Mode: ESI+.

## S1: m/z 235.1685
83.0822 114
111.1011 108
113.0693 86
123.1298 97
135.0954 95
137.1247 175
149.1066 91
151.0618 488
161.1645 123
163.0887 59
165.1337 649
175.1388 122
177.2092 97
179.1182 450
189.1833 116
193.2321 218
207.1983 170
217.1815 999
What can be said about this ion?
No annotation. Elutes at 13.9 min.

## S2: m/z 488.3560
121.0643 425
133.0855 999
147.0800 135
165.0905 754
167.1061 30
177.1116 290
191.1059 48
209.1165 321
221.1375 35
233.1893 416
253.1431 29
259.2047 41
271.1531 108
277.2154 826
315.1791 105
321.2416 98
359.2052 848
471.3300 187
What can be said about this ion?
Low-mass fragments fit 133.0855 C6H13O3+, 121.0643 C8H9O+. Often a marker: 133.0855 (polyethylene glycol unit); isomers are possible. Elutes at 14.1 min.

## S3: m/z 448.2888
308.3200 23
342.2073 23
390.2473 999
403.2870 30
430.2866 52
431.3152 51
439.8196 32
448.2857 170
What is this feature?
No annotation. Elutes at 14.1 min.

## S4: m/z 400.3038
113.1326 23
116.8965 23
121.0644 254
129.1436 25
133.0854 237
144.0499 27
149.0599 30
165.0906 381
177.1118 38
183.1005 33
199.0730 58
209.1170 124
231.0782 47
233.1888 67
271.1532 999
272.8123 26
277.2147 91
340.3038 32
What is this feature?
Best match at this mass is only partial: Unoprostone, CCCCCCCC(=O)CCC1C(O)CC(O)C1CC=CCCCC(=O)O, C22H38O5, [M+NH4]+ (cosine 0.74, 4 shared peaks). Low-mass fragments fit 133.0854 C6H13O3+, 121.0644 C8H9O+. Often a marker: 133.0854 (polyethylene glycol unit); isomers are possible. Elutes at 14.1 min.

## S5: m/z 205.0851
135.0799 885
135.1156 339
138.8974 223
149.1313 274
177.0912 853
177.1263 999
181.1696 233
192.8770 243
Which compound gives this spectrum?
Low-mass fragments fit 135.0799 C9H11O+. Elutes at 14.1 min.

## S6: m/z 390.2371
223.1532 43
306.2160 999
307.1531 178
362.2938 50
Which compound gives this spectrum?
Unassigned. Elutes at 13.9 min.

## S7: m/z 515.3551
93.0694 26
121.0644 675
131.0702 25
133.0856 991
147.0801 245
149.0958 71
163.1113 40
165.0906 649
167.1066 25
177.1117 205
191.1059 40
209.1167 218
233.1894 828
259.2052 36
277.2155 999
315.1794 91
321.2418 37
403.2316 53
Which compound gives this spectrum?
Low-mass fragments fit 149.0958 C10H13O+, 133.0856 C6H13O3+, 121.0644 C8H9O+. Often a marker: 133.0856 (polyethylene glycol unit); isomers are possible. Elutes at 13.9 min.

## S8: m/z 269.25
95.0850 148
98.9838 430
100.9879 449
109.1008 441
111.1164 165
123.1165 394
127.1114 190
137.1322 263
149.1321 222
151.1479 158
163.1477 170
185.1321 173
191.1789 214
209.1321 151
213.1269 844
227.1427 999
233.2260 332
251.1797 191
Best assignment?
No confident match or formula. Elutes at 13.8 min.

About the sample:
Sample origin: Homo sapiens
Instrument: LTQ Orbitrap Velos
Material: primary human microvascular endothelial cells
Time: 36 h
Method: lipidomics, positive mode, HSS T3 column, LTQ Orbitrap Velos
Extract: MPLEx chloroform phase (lipids)
Treatment: mock infection
Project: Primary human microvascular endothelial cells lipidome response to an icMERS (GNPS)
